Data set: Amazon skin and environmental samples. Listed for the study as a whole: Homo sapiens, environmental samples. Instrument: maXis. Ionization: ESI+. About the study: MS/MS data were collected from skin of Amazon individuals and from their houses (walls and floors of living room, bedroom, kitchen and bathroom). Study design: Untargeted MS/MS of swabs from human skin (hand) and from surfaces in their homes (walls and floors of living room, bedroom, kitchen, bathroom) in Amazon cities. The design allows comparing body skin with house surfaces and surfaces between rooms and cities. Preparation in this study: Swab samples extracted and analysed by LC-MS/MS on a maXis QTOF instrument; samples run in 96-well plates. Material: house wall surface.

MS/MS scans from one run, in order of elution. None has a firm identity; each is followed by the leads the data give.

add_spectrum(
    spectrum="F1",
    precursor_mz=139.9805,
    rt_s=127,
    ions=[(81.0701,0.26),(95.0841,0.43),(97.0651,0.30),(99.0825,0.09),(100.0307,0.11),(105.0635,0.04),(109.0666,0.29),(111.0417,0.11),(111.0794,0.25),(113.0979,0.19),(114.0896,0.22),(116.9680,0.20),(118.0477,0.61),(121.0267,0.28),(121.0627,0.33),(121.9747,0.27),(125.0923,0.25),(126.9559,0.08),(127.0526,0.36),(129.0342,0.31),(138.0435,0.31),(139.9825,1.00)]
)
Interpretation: No confident formula. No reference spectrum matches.

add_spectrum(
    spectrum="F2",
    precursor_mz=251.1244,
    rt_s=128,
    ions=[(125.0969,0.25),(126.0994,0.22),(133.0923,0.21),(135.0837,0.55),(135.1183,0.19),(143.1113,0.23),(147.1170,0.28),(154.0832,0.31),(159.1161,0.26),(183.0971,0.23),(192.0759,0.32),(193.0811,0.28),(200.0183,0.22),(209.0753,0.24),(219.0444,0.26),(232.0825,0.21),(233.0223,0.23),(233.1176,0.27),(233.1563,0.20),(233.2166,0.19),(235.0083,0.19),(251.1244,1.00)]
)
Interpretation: Ion formula probably C12H20NaO4+. A better scan would help confirm this. Much of the strong signal is not assigned to this ion.

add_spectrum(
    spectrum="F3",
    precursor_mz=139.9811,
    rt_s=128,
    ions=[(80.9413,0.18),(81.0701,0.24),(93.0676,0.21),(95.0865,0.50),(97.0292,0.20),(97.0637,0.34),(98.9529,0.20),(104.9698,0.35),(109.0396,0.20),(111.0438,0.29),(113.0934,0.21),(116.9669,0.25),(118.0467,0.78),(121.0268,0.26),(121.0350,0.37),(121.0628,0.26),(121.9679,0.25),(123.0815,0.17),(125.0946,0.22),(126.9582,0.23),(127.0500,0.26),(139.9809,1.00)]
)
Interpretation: No confident formula. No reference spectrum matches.

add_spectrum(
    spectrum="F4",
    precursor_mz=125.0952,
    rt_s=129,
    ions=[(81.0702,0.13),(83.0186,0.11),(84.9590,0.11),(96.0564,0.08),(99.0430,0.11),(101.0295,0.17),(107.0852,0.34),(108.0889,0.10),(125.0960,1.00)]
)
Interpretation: C8H13O+; most likely C8H12O as [M+H]+. No structure assigned.

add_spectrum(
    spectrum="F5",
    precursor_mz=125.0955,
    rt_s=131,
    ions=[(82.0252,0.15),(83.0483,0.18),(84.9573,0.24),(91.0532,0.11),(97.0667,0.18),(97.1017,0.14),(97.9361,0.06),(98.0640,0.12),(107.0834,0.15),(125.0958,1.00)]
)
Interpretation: Ion formula probably C8H13O+.

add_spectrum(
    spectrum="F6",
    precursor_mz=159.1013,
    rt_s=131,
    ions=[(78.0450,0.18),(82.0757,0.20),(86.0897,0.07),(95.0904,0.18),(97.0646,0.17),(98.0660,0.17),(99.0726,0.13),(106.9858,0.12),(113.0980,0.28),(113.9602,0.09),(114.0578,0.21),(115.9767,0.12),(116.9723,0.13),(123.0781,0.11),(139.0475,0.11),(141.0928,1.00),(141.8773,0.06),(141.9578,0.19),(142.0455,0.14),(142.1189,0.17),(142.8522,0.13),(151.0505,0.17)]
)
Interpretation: Ion formula probably C8H15O3+. Much of the strong signal is not assigned to this ion.

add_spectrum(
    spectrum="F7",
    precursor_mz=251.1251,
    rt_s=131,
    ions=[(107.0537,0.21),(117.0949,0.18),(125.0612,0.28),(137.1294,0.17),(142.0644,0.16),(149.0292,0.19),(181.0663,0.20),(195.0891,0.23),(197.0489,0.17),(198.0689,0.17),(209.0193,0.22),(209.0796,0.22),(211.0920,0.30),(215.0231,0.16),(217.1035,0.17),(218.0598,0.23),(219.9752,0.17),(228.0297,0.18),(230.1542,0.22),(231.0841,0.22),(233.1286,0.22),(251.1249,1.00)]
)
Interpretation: Ion formula probably C12H20NaO4+. A better scan would help confirm this. Much of the strong signal is not assigned to this ion.

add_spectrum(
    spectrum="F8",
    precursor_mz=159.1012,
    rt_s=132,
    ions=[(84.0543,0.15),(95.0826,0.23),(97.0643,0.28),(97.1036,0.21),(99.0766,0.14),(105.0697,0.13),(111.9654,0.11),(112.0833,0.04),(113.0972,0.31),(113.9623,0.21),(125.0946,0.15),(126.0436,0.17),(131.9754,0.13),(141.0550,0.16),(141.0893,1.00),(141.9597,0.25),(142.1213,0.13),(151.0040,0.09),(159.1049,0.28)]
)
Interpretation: Composition C8H15O3+; not identified further.

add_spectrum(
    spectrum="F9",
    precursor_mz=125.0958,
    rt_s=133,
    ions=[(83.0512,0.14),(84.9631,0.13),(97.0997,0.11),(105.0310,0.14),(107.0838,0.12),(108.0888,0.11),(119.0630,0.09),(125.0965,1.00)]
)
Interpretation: Ion formula probably C8H13O+. A better scan would help confirm this.

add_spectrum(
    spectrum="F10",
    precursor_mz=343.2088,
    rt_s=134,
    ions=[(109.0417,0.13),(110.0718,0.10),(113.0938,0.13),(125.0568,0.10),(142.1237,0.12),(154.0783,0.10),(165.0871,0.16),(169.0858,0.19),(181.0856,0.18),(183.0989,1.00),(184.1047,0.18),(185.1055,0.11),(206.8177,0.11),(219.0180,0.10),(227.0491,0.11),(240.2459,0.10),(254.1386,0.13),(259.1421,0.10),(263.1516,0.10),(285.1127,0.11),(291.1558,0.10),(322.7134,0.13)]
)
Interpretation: Ion formula probably C16H32NaO6+. A better scan would help confirm this.

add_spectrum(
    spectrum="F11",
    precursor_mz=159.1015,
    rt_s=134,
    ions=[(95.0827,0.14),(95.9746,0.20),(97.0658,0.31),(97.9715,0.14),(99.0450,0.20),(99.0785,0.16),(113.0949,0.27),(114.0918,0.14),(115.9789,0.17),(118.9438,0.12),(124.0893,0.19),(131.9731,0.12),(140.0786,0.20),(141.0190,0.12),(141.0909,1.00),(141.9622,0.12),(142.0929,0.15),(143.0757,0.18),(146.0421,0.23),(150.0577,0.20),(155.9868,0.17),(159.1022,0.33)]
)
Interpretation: C8H15O3+; most likely C8H14O3 as [M+H]+. No structure assigned.

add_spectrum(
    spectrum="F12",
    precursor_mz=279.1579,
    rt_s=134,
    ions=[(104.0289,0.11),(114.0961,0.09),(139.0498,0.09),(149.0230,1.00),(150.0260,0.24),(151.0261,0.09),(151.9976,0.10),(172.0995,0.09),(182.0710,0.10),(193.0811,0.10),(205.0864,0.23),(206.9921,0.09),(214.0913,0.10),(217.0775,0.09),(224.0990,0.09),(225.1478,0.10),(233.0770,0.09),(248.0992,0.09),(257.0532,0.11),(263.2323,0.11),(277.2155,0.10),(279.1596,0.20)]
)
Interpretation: C16H23O4+; most likely C16H22O4 as [M+H]+. No structure assigned. A better scan would help confirm this. Estimated probability 0.75.
Assigned peaks: m/z 279.1596 C16H23O4+ (precursor); m/z 225.1478 C13H21O3+ (loss of C3H2O); m/z 205.0864 C12H13O3+ (loss of C4H10O); m/z 149.0230 C8H5O3+

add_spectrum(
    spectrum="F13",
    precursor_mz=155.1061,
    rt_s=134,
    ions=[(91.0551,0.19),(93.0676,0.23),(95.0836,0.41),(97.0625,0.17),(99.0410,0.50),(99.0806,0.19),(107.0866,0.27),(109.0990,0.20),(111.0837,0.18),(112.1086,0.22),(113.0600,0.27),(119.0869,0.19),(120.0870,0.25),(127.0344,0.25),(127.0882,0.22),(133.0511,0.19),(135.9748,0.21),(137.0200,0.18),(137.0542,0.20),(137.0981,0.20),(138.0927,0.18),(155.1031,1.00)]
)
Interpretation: Precursor loses C3H6 to 113.0600, C2H4O2 to 95.0836. No confident formula. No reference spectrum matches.

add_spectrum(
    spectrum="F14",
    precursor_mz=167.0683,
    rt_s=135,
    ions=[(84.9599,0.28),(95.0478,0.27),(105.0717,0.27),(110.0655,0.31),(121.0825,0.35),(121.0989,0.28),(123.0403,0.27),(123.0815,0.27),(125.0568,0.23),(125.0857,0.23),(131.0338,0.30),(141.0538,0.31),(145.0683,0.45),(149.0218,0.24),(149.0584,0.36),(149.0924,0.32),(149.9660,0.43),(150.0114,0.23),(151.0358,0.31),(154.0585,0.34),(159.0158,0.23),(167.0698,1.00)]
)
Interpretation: Precursor loses H2O to 149.0584, C2H2O to 125.0568. No confident formula. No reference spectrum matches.

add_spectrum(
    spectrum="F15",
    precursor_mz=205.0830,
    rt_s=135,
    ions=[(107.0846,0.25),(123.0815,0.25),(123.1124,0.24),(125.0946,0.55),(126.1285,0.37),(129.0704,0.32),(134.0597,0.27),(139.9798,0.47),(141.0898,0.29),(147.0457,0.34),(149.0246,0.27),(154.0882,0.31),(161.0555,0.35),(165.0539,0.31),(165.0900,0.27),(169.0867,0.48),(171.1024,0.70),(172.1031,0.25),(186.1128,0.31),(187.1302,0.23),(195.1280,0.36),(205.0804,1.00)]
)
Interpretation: By mass alone: 123.0815 C8H11O+. No confident formula. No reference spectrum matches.

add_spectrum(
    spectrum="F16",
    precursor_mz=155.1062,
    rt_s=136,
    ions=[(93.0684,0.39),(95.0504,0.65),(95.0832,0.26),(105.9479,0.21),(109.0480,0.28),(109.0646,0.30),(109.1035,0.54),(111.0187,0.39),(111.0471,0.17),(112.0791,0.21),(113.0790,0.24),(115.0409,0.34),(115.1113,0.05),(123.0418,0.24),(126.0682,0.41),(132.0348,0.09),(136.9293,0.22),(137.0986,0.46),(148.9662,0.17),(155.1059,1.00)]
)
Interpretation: Ion formula probably C9H15O2+.

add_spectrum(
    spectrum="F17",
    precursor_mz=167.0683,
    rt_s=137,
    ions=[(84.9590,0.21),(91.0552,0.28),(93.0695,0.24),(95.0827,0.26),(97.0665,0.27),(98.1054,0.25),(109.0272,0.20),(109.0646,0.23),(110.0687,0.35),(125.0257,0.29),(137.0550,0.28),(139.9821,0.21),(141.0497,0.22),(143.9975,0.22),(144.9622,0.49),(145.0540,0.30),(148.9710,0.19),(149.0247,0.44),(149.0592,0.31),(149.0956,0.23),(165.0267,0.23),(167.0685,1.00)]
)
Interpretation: By mass alone: 93.0695 C7H9+. No confident formula. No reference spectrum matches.

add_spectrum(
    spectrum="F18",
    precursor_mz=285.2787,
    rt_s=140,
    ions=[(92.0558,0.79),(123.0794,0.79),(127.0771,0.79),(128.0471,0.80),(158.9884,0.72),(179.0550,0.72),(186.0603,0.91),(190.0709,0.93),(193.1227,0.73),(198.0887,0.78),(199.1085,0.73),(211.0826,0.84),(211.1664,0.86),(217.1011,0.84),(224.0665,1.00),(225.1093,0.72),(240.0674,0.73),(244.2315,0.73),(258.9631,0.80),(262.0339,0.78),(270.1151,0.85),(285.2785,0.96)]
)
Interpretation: Ion formula probably C18H37O2+. Much of the strong signal is not assigned to this ion.

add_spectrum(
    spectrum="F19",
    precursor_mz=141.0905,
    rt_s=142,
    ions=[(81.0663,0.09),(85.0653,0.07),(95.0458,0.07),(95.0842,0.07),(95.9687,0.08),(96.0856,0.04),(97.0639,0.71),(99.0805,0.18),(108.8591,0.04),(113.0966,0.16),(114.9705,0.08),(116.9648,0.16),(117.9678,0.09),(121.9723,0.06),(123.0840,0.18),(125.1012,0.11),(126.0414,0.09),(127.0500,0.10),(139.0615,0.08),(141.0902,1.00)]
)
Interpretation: Ion formula probably C8H13O2+.

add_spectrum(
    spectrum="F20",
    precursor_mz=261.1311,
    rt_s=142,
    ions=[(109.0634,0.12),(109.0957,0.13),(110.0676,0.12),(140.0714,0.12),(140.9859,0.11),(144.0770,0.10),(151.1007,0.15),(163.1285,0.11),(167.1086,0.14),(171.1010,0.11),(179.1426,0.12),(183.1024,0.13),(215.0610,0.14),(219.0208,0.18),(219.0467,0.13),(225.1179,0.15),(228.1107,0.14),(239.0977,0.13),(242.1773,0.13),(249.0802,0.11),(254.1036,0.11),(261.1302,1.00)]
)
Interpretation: Ion formula probably C10H22NaO6+. Another ion of the same compound would help confirm this. Much of the strong signal is not assigned to this ion.

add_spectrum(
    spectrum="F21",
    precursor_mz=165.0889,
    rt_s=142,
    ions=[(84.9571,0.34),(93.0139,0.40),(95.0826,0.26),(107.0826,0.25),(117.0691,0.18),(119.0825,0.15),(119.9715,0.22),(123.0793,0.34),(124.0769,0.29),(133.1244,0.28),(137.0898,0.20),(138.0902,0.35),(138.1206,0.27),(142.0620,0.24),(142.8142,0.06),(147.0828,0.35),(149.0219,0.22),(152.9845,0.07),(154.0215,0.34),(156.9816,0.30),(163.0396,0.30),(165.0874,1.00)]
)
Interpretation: Ion formula probably C8H14NaO2+. Much of the strong signal is not assigned to this ion.

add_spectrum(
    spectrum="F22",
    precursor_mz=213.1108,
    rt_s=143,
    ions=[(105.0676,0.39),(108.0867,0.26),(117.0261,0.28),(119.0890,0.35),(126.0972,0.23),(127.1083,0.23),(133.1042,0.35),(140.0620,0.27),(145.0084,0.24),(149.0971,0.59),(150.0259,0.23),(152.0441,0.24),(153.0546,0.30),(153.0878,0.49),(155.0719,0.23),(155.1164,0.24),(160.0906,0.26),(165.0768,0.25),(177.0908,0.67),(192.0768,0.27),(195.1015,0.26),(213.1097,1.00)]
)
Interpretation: No confident formula. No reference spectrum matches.
